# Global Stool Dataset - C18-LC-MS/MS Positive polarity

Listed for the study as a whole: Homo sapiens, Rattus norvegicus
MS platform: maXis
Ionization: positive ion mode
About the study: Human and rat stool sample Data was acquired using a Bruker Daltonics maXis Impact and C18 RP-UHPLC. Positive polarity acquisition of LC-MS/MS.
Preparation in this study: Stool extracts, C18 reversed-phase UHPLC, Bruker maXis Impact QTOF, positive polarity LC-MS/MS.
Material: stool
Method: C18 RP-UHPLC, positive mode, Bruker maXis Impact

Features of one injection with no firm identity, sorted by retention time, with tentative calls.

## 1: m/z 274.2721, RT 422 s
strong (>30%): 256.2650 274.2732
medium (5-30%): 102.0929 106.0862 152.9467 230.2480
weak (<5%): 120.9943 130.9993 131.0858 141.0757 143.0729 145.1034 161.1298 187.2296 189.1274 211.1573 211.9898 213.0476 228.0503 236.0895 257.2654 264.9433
Peaks explained: 230.2480 C14H32NO+, 106.0862 C4H12NO2+. Ion formula probably C16H36NO2+.

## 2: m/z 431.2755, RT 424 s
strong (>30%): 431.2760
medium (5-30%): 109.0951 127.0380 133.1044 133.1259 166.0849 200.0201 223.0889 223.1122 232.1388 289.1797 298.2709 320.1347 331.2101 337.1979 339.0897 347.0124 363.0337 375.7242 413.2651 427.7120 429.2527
The ion is C24H40NaO5+. This scan alone may not settle the call.

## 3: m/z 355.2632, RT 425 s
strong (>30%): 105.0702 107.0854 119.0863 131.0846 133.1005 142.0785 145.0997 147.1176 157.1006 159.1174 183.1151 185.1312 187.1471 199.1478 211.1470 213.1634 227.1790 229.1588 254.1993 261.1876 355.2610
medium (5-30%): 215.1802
Peaks explained: 213.1634 C16H21+, 131.0846 C10H11+. Ion C24H35O2+, likely [M+H-2H2O]+ of C24H38O4; structure open. Likely class: Steroids and steroid derivatives. Estimated probability 0.84.
Candidates for C24H38O4 [M+H-2H2O]+, with the chance of each: 30% Apocholic acid, CC(CCC(=O)O)C1CCC2=C3CCC4CC(O)CCC4(C)C3CC(O)C21C; 19% CC(CCC(=O)O)C1CCC2C3C(O)CC4CCC=CC4(C)C3CC(O)C12C; 51% none of these

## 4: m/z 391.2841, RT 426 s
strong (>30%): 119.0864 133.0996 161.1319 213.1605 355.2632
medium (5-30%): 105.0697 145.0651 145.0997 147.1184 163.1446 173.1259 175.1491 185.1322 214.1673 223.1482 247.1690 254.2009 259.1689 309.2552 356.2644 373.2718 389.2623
Peaks explained: 355.2632 C24H35O2+, 161.1319 C12H17+, 133.0996 C10H13+. The ion is C24H39O4+.

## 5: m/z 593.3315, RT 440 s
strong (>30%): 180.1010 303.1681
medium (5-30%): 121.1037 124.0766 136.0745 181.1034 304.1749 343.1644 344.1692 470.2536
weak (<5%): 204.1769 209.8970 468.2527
Main product ions: 303.1681 C17H23N2O3+, 180.1010 C10H14NO2+. Tentatively Urobilinogen, CCC1=C(C)C(Cc2[nH]c(Cc3[nH]c(CC4NC(=O)C(C)=C4CC)c(C)c3CCC(=O)O)c(CCC(=O)O)c2C)NC1=O (C33H44N4O6, [M+H]+). Likely class: Tetrapyrroles and derivatives. Estimated probability 0.59.
Candidates for C33H44N4O6 [M+H]+, with the chance of each: 59% Urobilinogen, CCC1=C(C)C(Cc2[nH]c(Cc3[nH]c(CC4NC(=O)C(C)=C4CC)c(C)c3CCC(=O)O)c(CCC(=O)O)c2C)NC1=O; 6% CCC1=C(C)C(Cc2[nH]c(Cc3[nH]c(CC4NC(=O)C(CC)=C4C)c(C)c3CCC(=O)O)c(CCC(=O)O)c2C)NC1=O; 35% none of these

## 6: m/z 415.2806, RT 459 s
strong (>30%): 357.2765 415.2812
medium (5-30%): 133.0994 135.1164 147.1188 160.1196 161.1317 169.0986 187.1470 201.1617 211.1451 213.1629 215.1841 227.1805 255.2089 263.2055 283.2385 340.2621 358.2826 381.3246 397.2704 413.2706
Fragment formulas: 187.1470 C14H19+, 135.1164 C10H15+. Ion formula probably C24H40NaO4+. Likely class: Steroids and steroid derivatives. Estimated probability 0.66.
Candidates for C24H40O4 [M+Na]+, with the chance of each: 11% Deoxycholic acid, CC(CCC(=O)O)C1CCC2C3CCC4CC(O)CCC4(C)C3CC(O)C12C; 3% ChenoDeoxyCholic acid, CC(CCC(=O)O)C1CCC2C3C(O)CC4CC(O)CCC4(C)C3CCC12C; 86% none of these

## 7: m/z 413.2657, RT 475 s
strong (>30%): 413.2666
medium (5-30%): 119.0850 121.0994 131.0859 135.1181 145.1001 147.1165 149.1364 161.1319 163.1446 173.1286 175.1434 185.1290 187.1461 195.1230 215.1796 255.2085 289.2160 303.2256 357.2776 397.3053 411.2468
Fragment formulas: 161.1319 C12H17+, 147.1165 C11H15+. Ion C24H38NaO4+, likely [M+Na]+ of C24H38O4; structure open.

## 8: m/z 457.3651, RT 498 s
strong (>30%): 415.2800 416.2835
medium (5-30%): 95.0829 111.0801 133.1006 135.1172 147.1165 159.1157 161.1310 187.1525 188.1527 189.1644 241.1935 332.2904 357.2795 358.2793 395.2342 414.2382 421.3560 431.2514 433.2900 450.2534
Assigned ions: 161.1310 C12H17+, 159.1157 C12H15+. Ion formula probably C30H49O3+. Some main peaks are unassigned, so the spectrum may be mixed.

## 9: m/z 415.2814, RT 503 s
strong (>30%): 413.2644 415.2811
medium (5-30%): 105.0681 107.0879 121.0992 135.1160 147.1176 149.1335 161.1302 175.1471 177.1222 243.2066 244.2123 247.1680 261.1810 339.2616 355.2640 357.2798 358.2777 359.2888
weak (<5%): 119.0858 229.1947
Fragment formulas: 359.2888 C22H40NaO2+, 357.2798 C24H37O2+, 355.2640 C24H35O2+, 261.1810 C15H26NaO2+, 175.1471 C13H19+, 135.1160 C10H15+. The ion is C24H40NaO4+. Likely class: Steroids and steroid derivatives. Estimated probability 1.00.

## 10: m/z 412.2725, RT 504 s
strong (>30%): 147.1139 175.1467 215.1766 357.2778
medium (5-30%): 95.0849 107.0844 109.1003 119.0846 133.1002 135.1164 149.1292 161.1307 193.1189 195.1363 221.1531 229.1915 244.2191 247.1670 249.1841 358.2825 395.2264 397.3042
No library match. No confident formula. By mass alone: 135.1164 C10H15+, 133.1002 C10H13+, 119.0846 C9H11+, 109.1003 C8H13+, 95.0849 C7H11+.

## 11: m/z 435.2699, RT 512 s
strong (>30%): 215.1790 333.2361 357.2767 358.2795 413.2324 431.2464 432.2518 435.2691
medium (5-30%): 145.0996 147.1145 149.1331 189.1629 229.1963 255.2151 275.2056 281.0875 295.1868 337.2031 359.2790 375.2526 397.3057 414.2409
Ion formula probably C23H40NaO6+. The call may need more than this one scan.

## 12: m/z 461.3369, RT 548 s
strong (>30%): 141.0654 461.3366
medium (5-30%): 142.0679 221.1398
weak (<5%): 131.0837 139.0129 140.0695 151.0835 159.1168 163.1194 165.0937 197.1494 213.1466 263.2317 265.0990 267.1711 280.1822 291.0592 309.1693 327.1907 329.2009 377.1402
Ion formula probably C27H45N2O4+. This scan alone may not settle the call. Estimated probability 0.63.

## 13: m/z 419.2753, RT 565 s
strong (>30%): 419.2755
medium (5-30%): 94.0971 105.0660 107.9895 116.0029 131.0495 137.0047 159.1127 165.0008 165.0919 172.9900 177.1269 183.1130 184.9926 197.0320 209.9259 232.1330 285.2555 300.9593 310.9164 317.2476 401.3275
Ion formula probably C25H39O5+. This scan alone may not settle the call.

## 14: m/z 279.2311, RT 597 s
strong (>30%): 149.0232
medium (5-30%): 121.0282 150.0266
Ion formula probably C18H31O2+. Another ion of the same compound would help confirm this. Some main peaks are unassigned, so the spectrum may be mixed.

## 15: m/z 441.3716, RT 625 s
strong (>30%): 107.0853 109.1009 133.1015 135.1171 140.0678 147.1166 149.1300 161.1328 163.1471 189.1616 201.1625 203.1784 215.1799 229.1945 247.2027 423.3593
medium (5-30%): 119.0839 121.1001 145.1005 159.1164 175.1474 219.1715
Fragments: 229.1945 C17H25+, 215.1799 C16H23+. The ion is C30H49O2+. Likely class: Prenol lipids. Estimated probability 1.00.

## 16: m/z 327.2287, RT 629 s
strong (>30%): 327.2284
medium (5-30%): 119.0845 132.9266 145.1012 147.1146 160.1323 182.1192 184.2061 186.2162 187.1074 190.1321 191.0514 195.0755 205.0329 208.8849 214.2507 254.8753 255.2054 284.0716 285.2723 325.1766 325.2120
Fragments: 187.1074 C11H16NaO+, 145.1012 C11H13+, 119.0845 C9H11+. Ion formula probably C20H32NaO2+.

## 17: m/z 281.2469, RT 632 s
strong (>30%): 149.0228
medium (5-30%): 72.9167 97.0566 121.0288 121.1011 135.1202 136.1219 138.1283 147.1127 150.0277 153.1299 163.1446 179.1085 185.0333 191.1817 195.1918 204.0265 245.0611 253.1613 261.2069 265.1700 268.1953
Ion formula probably C18H33O2+. Some main peaks are unassigned, so the spectrum may be mixed.

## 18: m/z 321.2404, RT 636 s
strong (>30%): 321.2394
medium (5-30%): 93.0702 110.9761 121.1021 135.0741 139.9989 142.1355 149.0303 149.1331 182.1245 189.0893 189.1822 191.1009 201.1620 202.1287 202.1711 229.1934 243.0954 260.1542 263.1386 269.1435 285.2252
Ion formula probably C18H34NaO3+. Another ion of the same compound would help confirm this.

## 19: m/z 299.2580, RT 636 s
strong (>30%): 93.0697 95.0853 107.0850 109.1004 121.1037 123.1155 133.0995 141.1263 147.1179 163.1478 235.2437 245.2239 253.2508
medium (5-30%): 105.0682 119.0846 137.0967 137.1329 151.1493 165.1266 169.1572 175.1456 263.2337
Fragment formulas: 253.2508 C17H33O+, 245.2239 C18H29+, 141.1263 C9H17O+, 123.1155 C9H15+, 109.1004 C8H13+, 107.0850 C8H11+. Tentatively 10-Oxooctadecanoic acid, CCCCCCCCC(=O)CCCCCCCCC(=O)O (C18H34O3, [M+H]+). Likely class: Fatty Acyls. Estimated probability 0.62.
Candidates for C18H34O3 [M+H]+, with the chance of each: 62% 10-Oxooctadecanoic acid, CCCCCCCCC(=O)CCCCCCCCC(=O)O; 4% FA 18:1+1O, CCCCCCCCC1OC1CCCCCCCC(=O)O; 34% none of these

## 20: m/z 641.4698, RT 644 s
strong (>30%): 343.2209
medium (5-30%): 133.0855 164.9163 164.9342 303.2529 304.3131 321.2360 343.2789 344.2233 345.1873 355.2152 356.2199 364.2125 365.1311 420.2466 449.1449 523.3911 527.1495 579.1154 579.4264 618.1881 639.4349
Ion formula probably C38H66NaO6+. This scan alone may not settle the call.

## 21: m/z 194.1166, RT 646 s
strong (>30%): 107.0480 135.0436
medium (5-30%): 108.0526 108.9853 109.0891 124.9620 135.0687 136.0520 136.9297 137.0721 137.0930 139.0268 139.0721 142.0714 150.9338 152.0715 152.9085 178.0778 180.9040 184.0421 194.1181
Main product ions: 135.0436 C8H7O2+, 107.0480 C7H7O+. Ion C11H16NO2+, likely [M+H]+ of C11H15NO2; structure open. Estimated probability 0.75.

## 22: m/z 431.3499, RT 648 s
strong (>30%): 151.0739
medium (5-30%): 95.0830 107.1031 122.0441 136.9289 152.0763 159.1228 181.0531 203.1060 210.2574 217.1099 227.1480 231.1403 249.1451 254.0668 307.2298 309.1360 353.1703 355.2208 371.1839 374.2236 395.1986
Assigned ions: 203.1060 C13H15O2+, 151.0739 C9H11O2+. Ion formula probably C28H47O3+. Estimated probability 0.80.
